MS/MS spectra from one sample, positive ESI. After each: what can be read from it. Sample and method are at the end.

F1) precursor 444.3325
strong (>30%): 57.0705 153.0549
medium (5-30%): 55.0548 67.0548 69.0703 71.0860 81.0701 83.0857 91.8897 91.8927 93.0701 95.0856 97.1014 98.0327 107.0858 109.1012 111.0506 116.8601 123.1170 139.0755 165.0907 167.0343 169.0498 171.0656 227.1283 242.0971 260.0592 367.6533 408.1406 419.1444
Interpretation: Ion C24H46NO6+, likely [M+NH4]+ of C24H42O6; structure open. Likely class: Fatty Acyls. This scan alone may not settle the call. It comes off at 388 s.
Ranked candidates for C24H42O6 [M+NH4]+: CCCCCC=CCC(OC(C)=O)C(CCCCCCCC(=O)OCC)OC(C)=O (in silico) 13%; other 87%

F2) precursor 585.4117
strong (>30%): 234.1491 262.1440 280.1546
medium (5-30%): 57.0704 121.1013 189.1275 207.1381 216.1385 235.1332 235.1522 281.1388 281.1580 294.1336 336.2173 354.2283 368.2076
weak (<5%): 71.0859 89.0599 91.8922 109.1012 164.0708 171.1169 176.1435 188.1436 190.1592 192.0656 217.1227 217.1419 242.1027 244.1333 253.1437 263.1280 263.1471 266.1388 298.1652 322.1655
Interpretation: Small ions: 121.1013 C9H13+, 57.0704 C4H9+. It comes off at 390 s.

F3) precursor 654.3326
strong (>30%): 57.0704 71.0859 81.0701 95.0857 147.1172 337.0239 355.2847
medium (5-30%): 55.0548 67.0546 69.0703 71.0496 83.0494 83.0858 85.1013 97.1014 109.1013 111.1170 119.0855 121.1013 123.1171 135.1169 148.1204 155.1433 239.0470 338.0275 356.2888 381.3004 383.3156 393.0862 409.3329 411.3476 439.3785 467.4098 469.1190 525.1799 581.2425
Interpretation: Ion C33H54NO8P2+, likely [M+NH4]+ of C33H50O8P2; structure open. This scan alone may not settle the call. It comes off at 391 s.
Ranked candidates for C33H50O8P2 [M+NH4]+: CC(C)(C)c1ccc(OP2(=O)OCC3(CO2)COP(=O)(Oc2ccc(C(C)(C)C)cc2C(C)(C)C)OC3)c(C(C)(C)C)c1 24%; other 76%

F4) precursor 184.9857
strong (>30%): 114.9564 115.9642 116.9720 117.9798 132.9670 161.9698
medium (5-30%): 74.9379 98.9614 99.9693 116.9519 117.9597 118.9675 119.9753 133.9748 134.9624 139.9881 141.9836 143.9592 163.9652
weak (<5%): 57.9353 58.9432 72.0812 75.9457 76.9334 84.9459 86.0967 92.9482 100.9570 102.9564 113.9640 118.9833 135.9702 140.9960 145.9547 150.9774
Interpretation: Likely inorganic or metal-containing ion. It comes off at 392 s.

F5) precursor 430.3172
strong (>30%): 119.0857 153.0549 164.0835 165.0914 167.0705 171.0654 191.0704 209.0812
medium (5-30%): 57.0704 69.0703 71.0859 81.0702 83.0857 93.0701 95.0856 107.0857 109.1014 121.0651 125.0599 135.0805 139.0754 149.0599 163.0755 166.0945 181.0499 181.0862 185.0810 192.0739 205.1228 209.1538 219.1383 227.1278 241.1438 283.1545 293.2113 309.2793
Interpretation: Small ions: 171.0654 C8H11O4+, 167.0705 C9H11O3+, 165.0914 C10H13O2+. It comes off at 392 s.

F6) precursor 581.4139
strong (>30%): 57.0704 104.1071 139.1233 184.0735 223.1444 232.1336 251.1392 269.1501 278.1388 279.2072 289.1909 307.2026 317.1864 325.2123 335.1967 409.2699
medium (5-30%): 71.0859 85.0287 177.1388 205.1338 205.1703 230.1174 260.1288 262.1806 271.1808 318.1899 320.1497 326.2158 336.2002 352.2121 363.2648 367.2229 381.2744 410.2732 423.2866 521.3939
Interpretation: Losses from the precursor: C2H4O2 to 521.3939. Small ions: 139.1233 C8H15N2+, 104.1071 C5H14NO+, 57.0704 C4H9+. It comes off at 393 s.

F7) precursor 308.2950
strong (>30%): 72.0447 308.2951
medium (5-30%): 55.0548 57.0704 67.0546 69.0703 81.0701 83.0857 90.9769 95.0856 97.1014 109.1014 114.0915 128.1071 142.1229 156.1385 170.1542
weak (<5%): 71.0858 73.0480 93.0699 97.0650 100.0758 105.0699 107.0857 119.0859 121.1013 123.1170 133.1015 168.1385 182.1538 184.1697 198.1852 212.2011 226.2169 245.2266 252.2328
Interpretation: A weak lead: FA 18:2 amide of dimethylamine, C20H37NO, [M+H]+. It comes off at 394 s.

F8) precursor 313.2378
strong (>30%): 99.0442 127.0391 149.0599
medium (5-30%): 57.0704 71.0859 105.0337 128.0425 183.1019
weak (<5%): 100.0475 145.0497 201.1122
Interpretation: Ion C18H33O4+, likely [M+H]+ of C18H32O4; structure open. Likely class: Fatty Acyls. It comes off at 394 s.

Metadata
Source: Mus musculus
Instrument: Q Exactive
Sample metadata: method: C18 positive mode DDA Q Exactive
Study: Maternal Infant Mouse Antibiotics
Keywords: antibiotics, milk
MassIVE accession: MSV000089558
